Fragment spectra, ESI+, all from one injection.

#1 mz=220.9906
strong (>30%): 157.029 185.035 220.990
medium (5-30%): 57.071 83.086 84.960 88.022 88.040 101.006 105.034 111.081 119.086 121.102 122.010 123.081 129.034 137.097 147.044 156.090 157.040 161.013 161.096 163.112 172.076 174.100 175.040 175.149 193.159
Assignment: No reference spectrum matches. No confident formula. Elutes at 16.6 min.

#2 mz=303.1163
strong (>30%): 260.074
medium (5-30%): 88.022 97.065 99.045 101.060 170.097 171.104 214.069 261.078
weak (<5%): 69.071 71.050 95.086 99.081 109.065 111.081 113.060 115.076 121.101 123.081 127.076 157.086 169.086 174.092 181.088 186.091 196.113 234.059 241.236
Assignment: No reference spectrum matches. Candidate ion formulas, none certain: C16H19N2O2S+, score 0.64. The first would be C16H18N2O2S as [M+H]+. If C16H19N2O2S+: main product ions: 260.074 C14H14NO2S+, 234.059 C12H12NO2S+, 214.069 C13H12NS+, 113.060 C6H9O2+, 101.060 C5H9O2+, 99.045 C5H7O2+, 97.065 C6H9O+, 88.022 C3H6NS+. Elutes at 16.6 min.

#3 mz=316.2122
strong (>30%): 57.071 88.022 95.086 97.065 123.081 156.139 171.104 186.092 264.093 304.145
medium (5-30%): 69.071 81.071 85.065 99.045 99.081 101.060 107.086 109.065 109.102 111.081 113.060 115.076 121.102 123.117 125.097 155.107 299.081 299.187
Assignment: Tentative composition C16H30NO5+. Elutes at 16.6 min.
Annotated peaks: 57.071 C4H9+ | 69.071 C5H9+ | 81.071 C6H9+ | 85.065 C5H9O+ | 95.086 C7H11+ | 97.065 C6H9O+ | 99.045 C5H7O2+ | 99.081 C6H11O+ | 101.060 C5H9O2+ | 107.086 C8H11+ | 109.065 C7H9O+ | 109.102 C8H13+ | 111.081 C7H11O+ | 113.060 C6H9O2+ | 115.076 C6H11O2+ | 121.102 C9H13+ | 123.081 C8H11O+ | 123.117 C9H15+ | 125.097 C8H13O+ | 155.107 C9H15O2+ | 156.139 C9H18NO+ | 299.187 C16H27O5+

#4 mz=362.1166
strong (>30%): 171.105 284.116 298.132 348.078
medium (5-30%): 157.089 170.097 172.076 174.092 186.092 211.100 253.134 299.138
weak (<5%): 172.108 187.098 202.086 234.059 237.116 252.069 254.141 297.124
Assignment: Ion C17H20N3O4S+, likely [M+H]+ of C17H19N3O4S; structure open. Class: Naphthalenes. Elutes at 16.6 min.
Annotated peaks: 157.089 C11H11N+• | 172.076 C11H10NO+ | 186.092 C12H12NO+ | 234.059 C12H12NO2S+ | 253.134 C16H17N2O+ | 284.116 C16H16N2O3+• | 298.132 C17H18N2O3+•

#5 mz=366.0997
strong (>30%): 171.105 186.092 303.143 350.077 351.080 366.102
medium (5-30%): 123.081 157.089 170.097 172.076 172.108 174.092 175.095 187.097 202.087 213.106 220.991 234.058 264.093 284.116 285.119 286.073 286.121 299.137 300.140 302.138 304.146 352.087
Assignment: Reads as metal adduct ion. Elutes at 16.6 min.

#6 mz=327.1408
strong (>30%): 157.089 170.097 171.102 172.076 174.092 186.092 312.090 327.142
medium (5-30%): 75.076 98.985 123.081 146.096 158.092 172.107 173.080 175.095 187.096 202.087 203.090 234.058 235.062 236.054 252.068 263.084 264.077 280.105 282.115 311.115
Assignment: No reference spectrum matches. No confident formula. Elutes at 16.6 min.

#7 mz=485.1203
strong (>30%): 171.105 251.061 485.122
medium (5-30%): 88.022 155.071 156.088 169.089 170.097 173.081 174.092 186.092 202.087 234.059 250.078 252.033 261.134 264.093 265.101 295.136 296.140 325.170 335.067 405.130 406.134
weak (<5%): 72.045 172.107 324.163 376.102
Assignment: Tentative composition C24H25N2O5S2+. Elutes at 16.6 min.
Annotated peaks: 72.045 C3H6NO+ | 88.022 C3H6NS+ | 155.071 C8H11O3+ | 169.089 C12H11N+• | 173.081 C8H13O4+ | 186.092 C12H12NO+ | 202.087 C12H12NO2+ | 234.059 C12H12NO2S+ | 252.033 C11H10NO4S+ | 264.093 C13H16N2O2S+• | 295.136 C22H17N+• | 325.170 C20H23NO3+• | 376.102 C22H18NO3S+ | 405.130 C23H21N2O3S+ | 485.122 C24H25N2O5S2+ (precursor)

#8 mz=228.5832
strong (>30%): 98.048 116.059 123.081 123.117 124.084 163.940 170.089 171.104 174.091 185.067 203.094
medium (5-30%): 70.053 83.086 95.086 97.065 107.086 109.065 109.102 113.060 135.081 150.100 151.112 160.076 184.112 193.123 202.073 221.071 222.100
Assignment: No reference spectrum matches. No confident formula. Elutes at 16.5 min.

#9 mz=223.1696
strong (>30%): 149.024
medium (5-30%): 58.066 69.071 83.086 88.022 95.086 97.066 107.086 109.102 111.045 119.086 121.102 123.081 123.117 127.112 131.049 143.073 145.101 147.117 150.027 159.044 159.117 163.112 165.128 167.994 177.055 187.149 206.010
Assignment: Composition C14H23O2+; not identified further. Much of the strong signal is not assigned to this ion. Elutes at 16.6 min.

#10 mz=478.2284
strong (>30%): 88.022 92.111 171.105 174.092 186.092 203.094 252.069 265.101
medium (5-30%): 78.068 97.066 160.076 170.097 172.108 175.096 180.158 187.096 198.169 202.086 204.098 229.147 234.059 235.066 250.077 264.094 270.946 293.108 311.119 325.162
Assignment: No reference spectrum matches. No confident formula. By mass alone: 97.066 C6H9O+. Elutes at 16.6 min.

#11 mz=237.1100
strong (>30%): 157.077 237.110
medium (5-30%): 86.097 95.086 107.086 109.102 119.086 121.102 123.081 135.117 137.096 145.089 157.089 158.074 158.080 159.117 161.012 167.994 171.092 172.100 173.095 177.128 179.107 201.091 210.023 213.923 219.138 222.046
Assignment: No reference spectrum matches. No confident formula. Neutral losses: CH2O2 + H2O to 173.095. By mass alone: 157.077 C10H9N2+, 135.117 C10H15+, 123.081 C8H11O+, 121.102 C9H13+, 109.102 C8H13+, 107.086 C8H11+, 95.086 C7H11+, 86.097 C5H12N+. Elutes at 16.6 min.

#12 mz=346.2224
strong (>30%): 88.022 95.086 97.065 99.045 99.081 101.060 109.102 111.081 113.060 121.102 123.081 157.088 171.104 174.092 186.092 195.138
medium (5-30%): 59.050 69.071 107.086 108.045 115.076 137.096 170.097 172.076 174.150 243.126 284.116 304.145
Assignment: Tentative composition C17H32NO6+. Elutes at 16.6 min.
Annotated peaks: 59.050 C3H7O+ | 69.071 C5H9+ | 95.086 C7H11+ | 97.065 C6H9O+ | 99.045 C5H7O2+ | 99.081 C6H11O+ | 101.060 C5H9O2+ | 107.086 C8H11+ | 109.102 C8H13+ | 111.081 C7H11O+ | 113.060 C6H9O2+ | 115.076 C6H11O2+ | 121.102 C9H13+ | 123.081 C8H11O+ | 137.096 C9H13O+ | 172.076 C11H10NO+ | 174.150 C9H20NO2+ | 186.092 C12H12NO+ | 195.138 C12H19O2+

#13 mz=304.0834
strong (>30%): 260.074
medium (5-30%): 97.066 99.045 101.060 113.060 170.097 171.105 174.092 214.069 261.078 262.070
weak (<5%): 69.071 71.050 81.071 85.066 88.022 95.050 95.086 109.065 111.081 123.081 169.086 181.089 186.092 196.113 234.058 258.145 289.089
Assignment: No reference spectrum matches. No confident formula. By mass alone: 113.060 C6H9O2+, 101.060 C5H9O2+, 99.045 C5H7O2+, 97.066 C6H9O+. Elutes at 16.6 min.

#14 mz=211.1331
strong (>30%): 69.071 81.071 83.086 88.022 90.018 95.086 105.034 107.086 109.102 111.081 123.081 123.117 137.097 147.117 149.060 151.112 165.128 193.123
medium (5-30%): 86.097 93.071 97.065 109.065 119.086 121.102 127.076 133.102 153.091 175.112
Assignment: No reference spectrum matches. No confident formula. Neutral losses: H2O to 193.123, CH2O2 to 165.128, C2H4O2 to 151.112, CH2O2 + H2O to 147.117. By mass alone: 147.117 C11H15+, 137.097 C9H13O+, 133.102 C10H13+, 127.076 C7H11O2+, 123.117 C9H15+, 123.081 C8H11O+, 121.102 C9H13+, 119.086 C9H11+, 111.081 C7H11O+, 109.102 C8H13+, 109.065 C7H9O+, 107.086 C8H11+, 97.065 C6H9O+, 95.086 C7H11+, 93.071 C7H9+, 86.097 C5H12N+, 83.086 C6H11+, 81.071 C6H9+, 69.071 C5H9+. Often a marker: 86.097 (leucine or isoleucine immonium); isomers are possible. Elutes at 16.5 min.

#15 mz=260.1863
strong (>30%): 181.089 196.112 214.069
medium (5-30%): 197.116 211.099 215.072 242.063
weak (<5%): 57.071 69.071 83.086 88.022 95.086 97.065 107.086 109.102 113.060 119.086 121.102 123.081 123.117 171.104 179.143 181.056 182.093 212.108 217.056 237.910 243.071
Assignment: Tentative composition C13H26NO4+. This spectrum alone may not be enough to confirm it. Elutes at 16.6 min.

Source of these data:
Source given for the study: environmental samples
Method: amino acid targeted analysis
Material: fracking fluid
Study: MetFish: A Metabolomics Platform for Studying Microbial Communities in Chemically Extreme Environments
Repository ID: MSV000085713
